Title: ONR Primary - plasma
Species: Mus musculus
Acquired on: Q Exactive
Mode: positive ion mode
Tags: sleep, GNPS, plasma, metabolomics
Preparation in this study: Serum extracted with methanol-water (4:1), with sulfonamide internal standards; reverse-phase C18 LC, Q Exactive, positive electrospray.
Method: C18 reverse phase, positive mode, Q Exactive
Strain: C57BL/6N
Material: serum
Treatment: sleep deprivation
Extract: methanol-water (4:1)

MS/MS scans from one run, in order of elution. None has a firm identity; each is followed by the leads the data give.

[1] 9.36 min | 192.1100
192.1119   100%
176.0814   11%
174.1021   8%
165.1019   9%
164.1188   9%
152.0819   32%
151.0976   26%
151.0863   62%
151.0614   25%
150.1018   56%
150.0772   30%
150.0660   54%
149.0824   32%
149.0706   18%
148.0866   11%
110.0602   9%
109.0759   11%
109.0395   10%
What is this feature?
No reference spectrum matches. Formula: undetermined. Fragments with one fitting formula: 151.0976 C7H11N4+, 150.0772 C6H8N5+, 149.0824 C7H9N4+, 148.0866 C8H10N3+, 110.0602 C6H8NO+, 109.0759 C6H9N2+.

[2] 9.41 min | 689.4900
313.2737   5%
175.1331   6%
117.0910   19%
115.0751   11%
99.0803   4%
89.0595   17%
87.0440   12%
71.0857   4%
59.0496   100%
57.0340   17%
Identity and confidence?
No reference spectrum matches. Candidate ion formulas, none certain: C41H70O6P+, score 0.62. The first would be C41H69O6P as [M+H]+. Assuming C41H70O6P+: assigned ions: 313.2737 C19H37O3+, 175.1331 C9H19O3+, 117.0910 C6H13O2+, 115.0751 C6H11O2+, 99.0803 C6H11O+, 87.0440 C4H7O2+, 71.0857 C5H11+, 59.0496 C3H7O+, 57.0340 C3H5O+.

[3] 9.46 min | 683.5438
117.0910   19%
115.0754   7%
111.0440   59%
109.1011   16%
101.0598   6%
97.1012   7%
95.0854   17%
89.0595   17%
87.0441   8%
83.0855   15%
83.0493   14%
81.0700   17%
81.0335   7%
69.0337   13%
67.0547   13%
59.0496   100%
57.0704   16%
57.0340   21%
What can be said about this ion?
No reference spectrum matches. Candidate ion formulas, none certain: C40H75O8+, score 0.57. The first would be C40H74O8 as [M+H]+. Assuming C40H75O8+: peaks explained: 117.0910 C6H13O2+, 115.0754 C6H11O2+, 111.0440 C6H7O2+, 109.1011 C8H13+, 101.0598 C5H9O2+, 97.1012 C7H13+, 95.0854 C7H11+, 87.0441 C4H7O2+, 83.0855 C6H11+, 83.0493 C5H7O+, 81.0700 C6H9+, 81.0335 C5H5O+, 69.0337 C4H5O+, 67.0547 C5H7+, 59.0496 C3H7O+, 57.0704 C4H9+, 57.0340 C3H5O+.

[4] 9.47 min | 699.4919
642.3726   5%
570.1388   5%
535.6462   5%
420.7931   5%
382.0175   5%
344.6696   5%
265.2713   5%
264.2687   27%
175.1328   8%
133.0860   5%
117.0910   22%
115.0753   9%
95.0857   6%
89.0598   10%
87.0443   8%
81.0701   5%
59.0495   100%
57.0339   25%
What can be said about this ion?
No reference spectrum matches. Formula: undetermined. Fragments with one fitting formula: 133.0860 C6H13O3+, 117.0910 C6H13O2+, 115.0753 C6H11O2+, 95.0857 C7H11+, 89.0598 C4H9O2+, 87.0443 C4H7O2+, 59.0495 C3H7O+, 57.0339 C3H5O+.

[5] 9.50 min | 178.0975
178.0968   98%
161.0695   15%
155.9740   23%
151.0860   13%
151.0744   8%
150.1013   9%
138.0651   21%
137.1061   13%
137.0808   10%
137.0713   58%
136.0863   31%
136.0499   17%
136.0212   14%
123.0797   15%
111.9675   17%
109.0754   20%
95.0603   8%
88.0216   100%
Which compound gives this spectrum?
Tentative composition C9H12N3O+.

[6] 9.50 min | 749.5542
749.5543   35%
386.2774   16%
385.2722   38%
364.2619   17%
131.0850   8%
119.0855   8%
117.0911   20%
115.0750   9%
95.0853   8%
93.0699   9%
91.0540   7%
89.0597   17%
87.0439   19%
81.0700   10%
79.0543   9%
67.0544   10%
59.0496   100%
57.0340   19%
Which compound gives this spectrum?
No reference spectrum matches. Candidate ion formulas, none certain: C44H77O9+, score 0.57. The first would be C44H76O9 as [M+H]+. Assuming C44H77O9+: fragments: 385.2722 C25H37O3+, 131.0850 C10H11+, 119.0855 C9H11+, 117.0911 C6H13O2+, 115.0750 C6H11O2+, 95.0853 C7H11+, 93.0699 C7H9+, 91.0540 C7H7+, 87.0439 C4H7O2+, 81.0700 C6H9+, 79.0543 C6H7+, 67.0544 C5H7+, 59.0496 C3H7O+, 57.0340 C3H5O+.

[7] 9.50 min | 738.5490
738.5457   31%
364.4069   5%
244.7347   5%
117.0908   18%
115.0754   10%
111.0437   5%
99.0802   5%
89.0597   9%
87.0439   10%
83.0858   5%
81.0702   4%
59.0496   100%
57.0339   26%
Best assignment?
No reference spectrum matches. Candidate ion formulas, none certain: C42H76NO9+, score 0.51. The first would be C42H75NO9 as [M+H]+. Assuming C42H76NO9+: fragment formulas: 117.0908 C6H13O2+, 115.0754 C6H11O2+, 111.0437 C6H7O2+, 99.0802 C6H11O+, 87.0439 C4H7O2+, 83.0858 C6H11+, 81.0702 C6H9+, 59.0496 C3H7O+, 57.0339 C3H5O+.

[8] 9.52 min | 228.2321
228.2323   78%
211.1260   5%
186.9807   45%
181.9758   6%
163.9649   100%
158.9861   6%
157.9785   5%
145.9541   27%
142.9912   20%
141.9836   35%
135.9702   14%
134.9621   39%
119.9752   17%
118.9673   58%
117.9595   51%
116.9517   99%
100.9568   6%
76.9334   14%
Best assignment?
Reads as inorganic or metal-containing ion. Confidence 0.80.

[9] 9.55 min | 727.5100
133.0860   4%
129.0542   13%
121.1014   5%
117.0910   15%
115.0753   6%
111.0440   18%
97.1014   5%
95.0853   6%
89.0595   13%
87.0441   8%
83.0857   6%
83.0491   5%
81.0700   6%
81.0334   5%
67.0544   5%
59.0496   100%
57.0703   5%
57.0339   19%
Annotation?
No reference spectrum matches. Formula: undetermined. Fragments with one fitting formula: 129.0542 C6H9O3+, 117.0910 C6H13O2+, 115.0753 C6H11O2+, 111.0440 C6H7O2+, 95.0853 C7H11+, 89.0595 C4H9O2+, 87.0441 C4H7O2+, 83.0857 C6H11+, 81.0700 C6H9+, 81.0334 C5H5O+, 67.0544 C5H7+, 59.0496 C3H7O+, 57.0339 C3H5O+.

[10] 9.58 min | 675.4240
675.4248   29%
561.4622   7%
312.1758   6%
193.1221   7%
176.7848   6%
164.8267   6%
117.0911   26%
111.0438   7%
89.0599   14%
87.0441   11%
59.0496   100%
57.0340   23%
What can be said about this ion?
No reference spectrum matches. Formula: undetermined. Fragments with one fitting formula: 117.0911 C6H13O2+, 111.0438 C6H7O2+, 89.0599 C4H9O2+, 87.0441 C4H7O2+, 59.0496 C3H7O+, 57.0340 C3H5O+.

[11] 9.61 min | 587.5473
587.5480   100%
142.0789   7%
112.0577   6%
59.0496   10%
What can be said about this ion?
Ion formula C36H72N2NaO2+; adduct and structure open. This ion alone may not settle the call.

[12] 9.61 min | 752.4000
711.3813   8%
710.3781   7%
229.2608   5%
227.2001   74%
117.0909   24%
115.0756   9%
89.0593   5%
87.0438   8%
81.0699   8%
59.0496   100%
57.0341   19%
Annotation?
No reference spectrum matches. Candidate ion formulas, none certain: C42H58NO11+, score 0.48. Fragments with one fitting formula: 117.0909 C6H13O2+, 115.0756 C6H11O2+, 89.0593 C4H9O2+, 87.0438 C4H7O2+, 81.0699 C6H9+, 59.0496 C3H7O+.

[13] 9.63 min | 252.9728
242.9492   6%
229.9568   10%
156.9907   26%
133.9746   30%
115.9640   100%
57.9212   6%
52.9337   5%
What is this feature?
Reads as inorganic or metal-containing ion. Confidence 0.80.

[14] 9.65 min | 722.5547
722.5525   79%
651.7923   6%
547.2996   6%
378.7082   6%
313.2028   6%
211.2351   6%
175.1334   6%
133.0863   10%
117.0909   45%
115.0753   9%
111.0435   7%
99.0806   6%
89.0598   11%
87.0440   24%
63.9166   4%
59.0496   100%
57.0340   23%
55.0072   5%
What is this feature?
Probably HexCer 34:1;O2, C40H77NO8, as [M+Na]+. This ion alone may not settle the call. Confidence 0.86.
Peak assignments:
  m/z 722.5525 C40H77NNaO8+ (precursor)
  m/z 175.1334 C9H19O3+
  m/z 117.0909 C6H13O2+
  m/z 115.0753 C6H11O2+
  m/z 111.0435 C6H7O2+
  m/z 99.0806 C6H11O+
  m/z 87.0440 C4H7O2+
  m/z 59.0496 C3H7O+
  m/z 57.0340 C3H5O+

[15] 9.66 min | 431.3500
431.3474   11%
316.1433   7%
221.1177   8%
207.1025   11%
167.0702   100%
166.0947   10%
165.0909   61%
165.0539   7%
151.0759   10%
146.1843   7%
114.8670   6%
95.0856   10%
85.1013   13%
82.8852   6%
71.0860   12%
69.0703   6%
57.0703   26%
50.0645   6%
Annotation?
Tentative composition C28H47O3+. Confidence 0.78.
Peak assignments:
  m/z 431.3474 C28H47O3+ (precursor)
  m/z 221.1177 C13H17O3+
  m/z 207.1025 C12H15O3+
  m/z 167.0702 C9H11O3+
  m/z 165.0909 C10H13O2+
  m/z 165.0539 C9H9O3+
  m/z 151.0759 C9H11O2+
  m/z 95.0856 C7H11+
  m/z 85.1013 C6H13+
  m/z 71.0860 C5H11+
  m/z 69.0703 C5H9+
  m/z 57.0703 C4H9+
Possible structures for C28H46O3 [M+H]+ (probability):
  CC(=CCC1=C(O)C(C)=C(C)C(=O)C1=O)CCCC(C)CCCC(C)CCCC(C)C 0.09
  CC1=C(C)C2=C(CCC(C)(CCCC(C)CCCC(C)CCCC(C)C)O2)C(=O)C1=O 0.07
  COC1=C(CC=C(C)CCCC(C)CCCC(C)CCCC(C)C)C(=O)C(C)=CC1=O 0.04
  Cc1c(O)cc2c(c1C)OC(C)(CCCC(C)CCCC(C)CCCC(C)C)CC2=O 0.03
  other 0.77
